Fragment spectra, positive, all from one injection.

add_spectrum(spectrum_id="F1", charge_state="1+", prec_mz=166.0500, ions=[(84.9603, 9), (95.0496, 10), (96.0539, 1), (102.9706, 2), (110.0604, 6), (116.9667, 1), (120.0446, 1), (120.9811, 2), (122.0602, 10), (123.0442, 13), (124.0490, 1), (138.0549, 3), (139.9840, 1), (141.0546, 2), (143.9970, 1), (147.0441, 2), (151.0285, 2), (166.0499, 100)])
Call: Ion C8H8NO3+, likely [M+H]+ of C8H7NO3; structure open. A better scan would help confirm this. (p = 0.86). Elutes at 1.7 min.
Structure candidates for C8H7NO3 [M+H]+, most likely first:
Coixol, COc1ccc2nc(O)oc2c1: 26%
5-methoxy-3H-1,3-benzoxazol-2-one, COc1ccc2oc(=O)[nH]c2c1: 5%
other: 69%
Peaks:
166.0499: C8H8NO3+ precursor
138.0549: C7H8NO2+ loss of CO
123.0442: C7H7O2+ loss of HNCO
122.0602: C7H8NO+ loss of CO2
120.0446: C7H6NO+ loss of CH2O2
110.0604: C6H8NO+ loss of C2O2
95.0496: C6H7O+ loss of C2HNO2

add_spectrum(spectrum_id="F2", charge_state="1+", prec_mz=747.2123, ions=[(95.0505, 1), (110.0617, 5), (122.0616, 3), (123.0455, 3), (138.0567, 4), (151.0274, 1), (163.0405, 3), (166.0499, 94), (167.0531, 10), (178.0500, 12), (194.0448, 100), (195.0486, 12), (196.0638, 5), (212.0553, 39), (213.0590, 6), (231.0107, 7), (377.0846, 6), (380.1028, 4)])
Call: Ion formula probably C30H39N2O20+. (p = 0.88). Elutes at 1.7 min.
Structure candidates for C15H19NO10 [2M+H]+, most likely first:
DIMBOA + O-Hex, COc1ccc2c(c1)OC(OC1OC(CO)C(O)C(O)C1O)C(=O)N2O: 30%
other: 70%
Peaks:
377.0846: C13H17N2O11+
231.0107: C3H7N2O10+
212.0553: C9H10NO5+
194.0448: C9H8NO4+
178.0500: C9H8NO3+
166.0499: C8H8NO3+

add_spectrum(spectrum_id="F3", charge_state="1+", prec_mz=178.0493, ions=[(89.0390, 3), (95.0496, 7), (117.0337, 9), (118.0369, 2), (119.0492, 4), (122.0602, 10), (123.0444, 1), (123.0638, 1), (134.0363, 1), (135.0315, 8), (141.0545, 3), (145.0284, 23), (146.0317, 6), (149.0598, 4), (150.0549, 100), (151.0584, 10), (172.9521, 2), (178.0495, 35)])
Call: Ion C9H8NO3+, likely [M+H]+ of C9H7NO3; structure open. (p = 0.81). Elutes at 1.7 min.
Structure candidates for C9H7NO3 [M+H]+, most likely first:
5-Methoxyisatin, COc1ccc2c(c1)C(=O)C(=O)N2: 18%
other: 82%
Peaks:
178.0495: C9H8NO3+ precursor
150.0549: C8H8NO2+ loss of CO
122.0602: C7H8NO+ loss of C2O2
117.0337: C8H5O+ loss of CH3NO2
95.0496: C6H7O+ loss of C3HNO2

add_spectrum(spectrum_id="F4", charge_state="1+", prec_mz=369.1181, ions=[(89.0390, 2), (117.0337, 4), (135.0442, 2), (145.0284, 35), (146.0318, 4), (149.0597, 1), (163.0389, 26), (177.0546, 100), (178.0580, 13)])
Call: Tentatively 3-O-Feruloylquinic acid, COc1cc(C=CC(=O)OC2CC(O)(C(=O)O)CC(O)C2O)ccc1O (C17H20O9, [M+H]+). Class: Organooxygen compounds. (p = 0.69). Elutes at 1.7 min.
Structure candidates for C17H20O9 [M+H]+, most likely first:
3-O-Feruloylquinic acid, COc1cc(C=CC(=O)OC2CC(O)(C(=O)O)CC(O)C2O)ccc1O: 69%
COc1ccc(C=CC(=O)OC2CC(O)(C(=O)O)CC(O)C2O)cc1O: 8%
4-Feruloylquinic acid, COc1cc(C=CC(=O)OC2C(O)CC(O)(C(=O)O)CC2O)ccc1O: 4%
other: 19%
Peaks:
177.0546: C10H9O3+
163.0389: C9H7O3+
145.0284: C9H5O2+
117.0337: C8H5O+

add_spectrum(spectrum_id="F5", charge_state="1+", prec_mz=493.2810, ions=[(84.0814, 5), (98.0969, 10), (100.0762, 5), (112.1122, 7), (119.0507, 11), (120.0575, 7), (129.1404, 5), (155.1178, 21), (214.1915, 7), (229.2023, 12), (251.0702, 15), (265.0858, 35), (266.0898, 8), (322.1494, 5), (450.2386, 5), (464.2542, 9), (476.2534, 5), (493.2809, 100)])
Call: Tentatively O=C1C2c3cc(ccc3OC2c2ccc(O)cc2)C2CC(O)=NCCCN1CCCCNCCCN2 or a related isomer (C28H36N4O4, [M+H]+). (p = 0.52). Elutes at 1.7 min.
Structure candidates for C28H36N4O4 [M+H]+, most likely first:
O=C1C2c3cc(ccc3OC2c2ccc(O)cc2)C2CC(O)=NCCCN1CCCCNCCCN2: 35%
O=C1CC2NCCCNCCCCN(CCCN1)C(=O)C=Cc1ccc(O)c(c1)Oc1ccc2cc1: 12%
O=C1CC2NCCCNCCCCN(CCCN1)C(=O)C1c3c(cccc32)OC1c1ccc(O)cc1: 11%
O=C1CC2NCCCCNCCCN(CCCN1)C(=O)C1c3cc2ccc3OC1c1ccc(O)cc1: 6%
other: 36%
Peaks:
493.2809: C28H37N4O4+ precursor
476.2534: C28H34N3O4+ loss of NH3
464.2542: C27H34N3O4+ loss of CH3N
450.2386: C26H32N3O4+ loss of C2H5N
265.0858: C17H13O3+
251.0702: C16H11O3+
229.2023: C11H25N4O+
214.1915: C11H24N3O+
155.1178: C8H15N2O+
120.0575: C8H8O+•
112.1122: C7H14N+
100.0762: C5H10NO+
98.0969: C6H12N+
84.0814: C5H10N+

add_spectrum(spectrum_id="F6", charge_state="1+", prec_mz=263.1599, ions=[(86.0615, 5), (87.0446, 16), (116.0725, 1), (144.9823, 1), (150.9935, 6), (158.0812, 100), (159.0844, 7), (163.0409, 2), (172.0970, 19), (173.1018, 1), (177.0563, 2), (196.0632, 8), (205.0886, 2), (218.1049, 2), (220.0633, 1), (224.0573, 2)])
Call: Ion formula probably C11H23N2O5+. (p = 0.80). Elutes at 1.7 min.
Structure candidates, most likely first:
NCCOCCOCCNC(=O)CCCC(=O)O as [M+H]+: 6%
2-(butanoylamino)-5-ethoxy-5-oxopentanoic acid, CCCC(=O)NC(CCC(=O)OCC)C(=O)O as [M+NH4]+: 6%
other: 88%
Peaks:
172.0970: C8H14NO3+ loss of C3H9NO2
158.0812: C7H12NO3+
87.0446: C4H7O2+

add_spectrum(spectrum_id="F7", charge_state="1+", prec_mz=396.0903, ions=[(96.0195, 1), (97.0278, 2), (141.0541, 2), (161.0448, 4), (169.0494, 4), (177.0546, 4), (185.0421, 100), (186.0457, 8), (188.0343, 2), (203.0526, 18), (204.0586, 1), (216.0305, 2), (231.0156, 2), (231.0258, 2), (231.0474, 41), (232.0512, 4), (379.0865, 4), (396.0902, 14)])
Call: [M+Na]+ of C15H19NO10; probably DIMBOA + O-Hex, COc1ccc2c(c1)OC(OC1OC(CO)C(O)C(O)C1O)C(=O)N2O or a near isomer. (p = 0.85). Elutes at 1.7 min.
Structure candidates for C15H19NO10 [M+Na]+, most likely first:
DIMBOA + O-Hex, COc1ccc2c(c1)OC(OC1OC(CO)C(O)C(O)C1O)C(=O)N2O: 85%
other: 15%
Peaks:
396.0902: C15H19NNaO10+ precursor
231.0474: C7H12NaO7+
203.0526: C6H12NaO6+
185.0421: C6H10NaO5+
177.0546: C10H9O3+

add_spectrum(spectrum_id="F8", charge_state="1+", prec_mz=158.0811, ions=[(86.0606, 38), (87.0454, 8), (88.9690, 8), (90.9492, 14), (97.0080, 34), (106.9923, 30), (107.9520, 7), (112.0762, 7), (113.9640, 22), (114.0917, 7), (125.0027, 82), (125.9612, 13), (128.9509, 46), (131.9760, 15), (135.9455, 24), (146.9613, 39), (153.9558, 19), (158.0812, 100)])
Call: Composition C7H12NO3+; not identified further. Another ion of the same compound would help confirm this. Much of the strong signal is not assigned to this ion. Elutes at 1.7 min.

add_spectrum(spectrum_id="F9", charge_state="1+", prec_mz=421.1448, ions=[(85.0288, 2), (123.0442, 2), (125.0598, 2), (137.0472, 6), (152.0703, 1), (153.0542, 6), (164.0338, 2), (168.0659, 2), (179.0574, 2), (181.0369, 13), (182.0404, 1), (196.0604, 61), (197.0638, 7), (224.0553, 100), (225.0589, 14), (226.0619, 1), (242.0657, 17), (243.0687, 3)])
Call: [M+NH4]+ of C16H21NO11; probably COc1ccc2c(c1OC)OC(OC1OC(CO)C(O)C(O)C1O)C(=O)N2O or a near isomer. Class: Organooxygen compounds. (p = 0.72). Elutes at 1.7 min.
Structure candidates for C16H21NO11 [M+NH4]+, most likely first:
COc1ccc2c(c1OC)OC(OC1OC(CO)C(O)C(O)C1O)C(=O)N2O: 72%
other: 28%
Peaks:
242.0657: C10H12NO6+
224.0553: C10H10NO5+
196.0604: C9H10NO4+
181.0369: C8H7NO4+•
153.0542: C8H9O3+

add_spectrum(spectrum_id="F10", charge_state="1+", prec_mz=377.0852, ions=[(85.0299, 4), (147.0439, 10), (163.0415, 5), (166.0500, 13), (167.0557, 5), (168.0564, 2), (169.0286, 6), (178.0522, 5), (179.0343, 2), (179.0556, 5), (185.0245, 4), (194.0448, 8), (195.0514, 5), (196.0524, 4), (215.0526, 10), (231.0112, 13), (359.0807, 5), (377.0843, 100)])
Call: Ion formula probably C16H18NaO9+. (p = 0.78). Elutes at 1.7 min.
Peaks:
377.0843: C16H18NaO9+ precursor
231.0112: C6H8NaO8+
215.0526: C7H12NaO6+
196.0524: C13H8O2+•
195.0514: C6H11O7+
179.0556: C6H11O6+
179.0343: C9H7O4+
147.0439: C9H7O2+

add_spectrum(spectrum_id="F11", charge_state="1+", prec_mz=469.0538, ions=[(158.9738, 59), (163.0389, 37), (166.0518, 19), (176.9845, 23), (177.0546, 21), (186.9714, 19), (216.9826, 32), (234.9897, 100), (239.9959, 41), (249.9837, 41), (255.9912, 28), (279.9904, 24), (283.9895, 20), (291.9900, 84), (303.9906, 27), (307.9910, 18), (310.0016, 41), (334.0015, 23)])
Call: Likely metal adduct ion. (p = 0.52). Elutes at 1.7 min.

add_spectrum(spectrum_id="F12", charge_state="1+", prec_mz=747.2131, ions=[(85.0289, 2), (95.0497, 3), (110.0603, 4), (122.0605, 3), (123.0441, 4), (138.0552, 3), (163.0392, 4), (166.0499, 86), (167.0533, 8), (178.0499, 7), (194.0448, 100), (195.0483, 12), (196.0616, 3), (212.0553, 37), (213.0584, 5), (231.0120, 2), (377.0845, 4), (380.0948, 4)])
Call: Ion formula probably C30H39N2O20+. (p = 0.88). Elutes at 1.8 min.
Structure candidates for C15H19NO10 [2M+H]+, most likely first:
DIMBOA + O-Hex, COc1ccc2c(c1)OC(OC1OC(CO)C(O)C(O)C1O)C(=O)N2O: 30%
other: 70%
Peaks:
377.0845: C13H17N2O11+
212.0553: C9H10NO5+
194.0448: C9H8NO4+
178.0499: C9H8NO3+
166.0499: C8H8NO3+
110.0603: C6H8NO+

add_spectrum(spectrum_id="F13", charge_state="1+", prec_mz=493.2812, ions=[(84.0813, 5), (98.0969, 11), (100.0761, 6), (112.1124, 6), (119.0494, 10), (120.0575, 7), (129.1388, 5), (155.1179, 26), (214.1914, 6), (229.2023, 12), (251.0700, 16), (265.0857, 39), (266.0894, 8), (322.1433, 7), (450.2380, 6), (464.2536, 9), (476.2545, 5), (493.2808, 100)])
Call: Tentatively O=C1C2c3cc(ccc3OC2c2ccc(O)cc2)C2CC(O)=NCCCN1CCCCNCCCN2 or a related isomer (C28H36N4O4, [M+H]+). Class: 2-arylbenzofuran flavonoids. (p = 0.52). Elutes at 1.8 min.
Structure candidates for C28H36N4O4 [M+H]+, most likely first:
O=C1C2c3cc(ccc3OC2c2ccc(O)cc2)C2CC(O)=NCCCN1CCCCNCCCN2: 35%
O=C1CC2NCCCNCCCCN(CCCN1)C(=O)C=Cc1ccc(O)c(c1)Oc1ccc2cc1: 12%
O=C1CC2NCCCNCCCCN(CCCN1)C(=O)C1c3c(cccc32)OC1c1ccc(O)cc1: 11%
O=C1CC2NCCCCNCCCN(CCCN1)C(=O)C1c3cc2ccc3OC1c1ccc(O)cc1: 6%
other: 36%
Peaks:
493.2808: C28H37N4O4+ precursor
476.2545: C28H34N3O4+ loss of NH3
464.2536: C27H34N3O4+ loss of CH3N
450.2380: C26H32N3O4+ loss of C2H5N
265.0857: C17H13O3+
251.0700: C16H11O3+
229.2023: C11H25N4O+
214.1914: C11H24N3O+
155.1179: C8H15N2O+
129.1388: C7H17N2+
120.0575: C8H8O+•
119.0494: C8H7O+
112.1124: C7H14N+
100.0761: C5H10NO+
98.0969: C6H12N+
84.0813: C5H10N+

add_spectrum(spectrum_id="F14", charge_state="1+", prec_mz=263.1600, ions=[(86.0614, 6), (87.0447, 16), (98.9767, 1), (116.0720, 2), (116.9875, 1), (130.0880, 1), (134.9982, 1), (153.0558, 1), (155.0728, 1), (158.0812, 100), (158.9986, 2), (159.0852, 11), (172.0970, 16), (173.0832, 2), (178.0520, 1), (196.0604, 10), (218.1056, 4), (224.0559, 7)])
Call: Ion formula probably C11H23N2O5+. (p = 0.80). Elutes at 1.8 min.
Structure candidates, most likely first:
NCCOCCOCCNC(=O)CCCC(=O)O as [M+H]+: 6%
2-(butanoylamino)-5-ethoxy-5-oxopentanoic acid, CCCC(=O)NC(CCC(=O)OCC)C(=O)O as [M+NH4]+: 6%
other: 88%
Peaks:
172.0970: C8H14NO3+ loss of C3H9NO2
158.0812: C7H12NO3+
87.0447: C4H7O2+

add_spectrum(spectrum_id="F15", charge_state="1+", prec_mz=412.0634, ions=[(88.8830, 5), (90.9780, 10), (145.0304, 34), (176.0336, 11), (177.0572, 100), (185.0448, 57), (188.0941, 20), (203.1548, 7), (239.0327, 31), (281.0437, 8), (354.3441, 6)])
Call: [M+K]+ of C15H19NO10; probably DIMBOA + O-Hex, COc1ccc2c(c1)OC(OC1OC(CO)C(O)C(O)C1O)C(=O)N2O or a near isomer. Another ion of the same compound would help confirm this. (p = 0.74). Elutes at 1.8 min.
Peaks:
281.0437: C11H14KO6+
239.0327: C9H12KO5+
185.0448: C8H9O5+
177.0572: C13H7N+•

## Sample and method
Species: Zea mays
Acquired on: Q-Exactive
Method: Q-Exactive LC-MS/MS
Health: healthy
Data set: 3D-Maize I
Accession: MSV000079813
